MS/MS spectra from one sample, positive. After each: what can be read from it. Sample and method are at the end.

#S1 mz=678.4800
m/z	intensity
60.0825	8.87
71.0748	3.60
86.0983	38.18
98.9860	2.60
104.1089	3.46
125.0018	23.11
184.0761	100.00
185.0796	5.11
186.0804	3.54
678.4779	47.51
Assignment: Tentative composition C37H70NNaO6P+. This ion alone may not settle the call. Estimated probability 0.66. RT 12.3 min.
Annotated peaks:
  678.4779: precursor
  184.0761: C12H10NO+

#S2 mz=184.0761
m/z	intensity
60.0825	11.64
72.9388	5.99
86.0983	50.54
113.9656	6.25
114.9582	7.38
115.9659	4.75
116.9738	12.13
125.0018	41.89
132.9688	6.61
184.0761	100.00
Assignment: Tentative composition C12H10NO+. May be an in-source fragment. RT 13.0 min.

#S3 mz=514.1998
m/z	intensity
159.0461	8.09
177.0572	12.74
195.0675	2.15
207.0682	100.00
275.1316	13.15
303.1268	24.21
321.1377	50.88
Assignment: Ranked ion formulas (unconfirmed): C26H32N3O6S+ 0.26. RT 5.7 min.

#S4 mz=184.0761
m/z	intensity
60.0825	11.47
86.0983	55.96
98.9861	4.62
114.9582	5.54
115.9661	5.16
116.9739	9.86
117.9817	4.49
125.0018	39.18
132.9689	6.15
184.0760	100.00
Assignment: Tentative composition C12H10NO+. May be an in-source fragment. RT 14.0 min.

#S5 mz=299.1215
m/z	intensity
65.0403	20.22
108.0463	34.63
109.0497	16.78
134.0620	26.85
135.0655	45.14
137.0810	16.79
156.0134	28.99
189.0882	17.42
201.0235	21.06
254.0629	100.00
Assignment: Small ions: 137.0810 C5H13O4+, 135.0655 C5H11O4+. RT 5.8 min.

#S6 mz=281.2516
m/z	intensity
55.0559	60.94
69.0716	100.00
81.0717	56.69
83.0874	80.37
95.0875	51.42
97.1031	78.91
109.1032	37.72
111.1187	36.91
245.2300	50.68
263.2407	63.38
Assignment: Losses from the precursor: H2O to 263.2407, 2 H2O to 245.2300. RT 11.9 min.

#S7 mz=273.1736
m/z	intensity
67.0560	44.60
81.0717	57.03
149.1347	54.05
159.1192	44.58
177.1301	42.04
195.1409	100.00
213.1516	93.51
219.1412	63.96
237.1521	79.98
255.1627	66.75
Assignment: Losses from the precursor: H2O to 255.1627, 2 H2O to 237.1521. RT 6.4 min.

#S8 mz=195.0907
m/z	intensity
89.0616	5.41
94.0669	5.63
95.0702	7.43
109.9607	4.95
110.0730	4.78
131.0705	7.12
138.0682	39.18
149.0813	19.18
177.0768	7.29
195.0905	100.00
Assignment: No annotation. RT 5.8 min.

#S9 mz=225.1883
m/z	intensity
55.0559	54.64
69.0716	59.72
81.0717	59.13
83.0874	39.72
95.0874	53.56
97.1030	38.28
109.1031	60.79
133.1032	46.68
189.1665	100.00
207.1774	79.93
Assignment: Losses from the precursor: H2O to 207.1774, 2 H2O to 189.1665. RT 6.7 min.

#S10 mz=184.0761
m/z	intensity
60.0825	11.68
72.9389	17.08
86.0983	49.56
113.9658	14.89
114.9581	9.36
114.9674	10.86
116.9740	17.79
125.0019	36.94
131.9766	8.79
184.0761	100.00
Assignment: Tentative composition C12H10NO+. May be an in-source fragment. RT 11.0 min.

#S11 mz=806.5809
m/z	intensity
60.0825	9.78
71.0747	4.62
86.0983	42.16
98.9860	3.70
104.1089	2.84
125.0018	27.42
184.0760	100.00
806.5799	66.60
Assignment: Tentative composition C45H86KNO6P+. This ion alone may not settle the call. Estimated probability 0.75. RT 11.1 min.
Annotated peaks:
  806.5799: precursor
  184.0760: C12H10NO+

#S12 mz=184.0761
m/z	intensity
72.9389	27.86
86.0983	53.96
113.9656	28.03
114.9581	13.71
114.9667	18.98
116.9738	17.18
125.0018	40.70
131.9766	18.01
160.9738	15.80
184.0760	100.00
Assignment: Tentative composition C12H10NO+. May be an in-source fragment. Some main peaks are unassigned, so the spectrum may be mixed. RT 9.9 min.

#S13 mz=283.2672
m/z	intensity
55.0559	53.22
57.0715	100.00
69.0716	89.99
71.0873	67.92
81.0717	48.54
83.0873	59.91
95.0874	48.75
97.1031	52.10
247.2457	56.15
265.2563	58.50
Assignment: Losses from the precursor: H2O to 265.2563, 2 H2O to 247.2457. RT 13.0 min.

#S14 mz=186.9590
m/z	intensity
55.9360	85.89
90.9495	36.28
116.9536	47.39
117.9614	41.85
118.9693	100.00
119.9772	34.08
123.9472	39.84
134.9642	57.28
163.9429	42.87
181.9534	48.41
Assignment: Reads as inorganic or metal-containing ion. Estimated probability 0.80. RT 11.1 min.

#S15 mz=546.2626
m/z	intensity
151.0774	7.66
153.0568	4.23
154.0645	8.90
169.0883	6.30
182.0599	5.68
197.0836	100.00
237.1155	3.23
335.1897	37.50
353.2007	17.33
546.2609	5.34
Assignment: Ranked ion formulas (unconfirmed): C28H40N3O6S+ 0.16. RT 6.0 min.

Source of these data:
Sample origin: Homo sapiens
Study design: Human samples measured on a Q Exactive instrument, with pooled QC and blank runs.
This injection: method: Q Exactive
Dataset: data grenoble-08-06-2020-blabla
Accession: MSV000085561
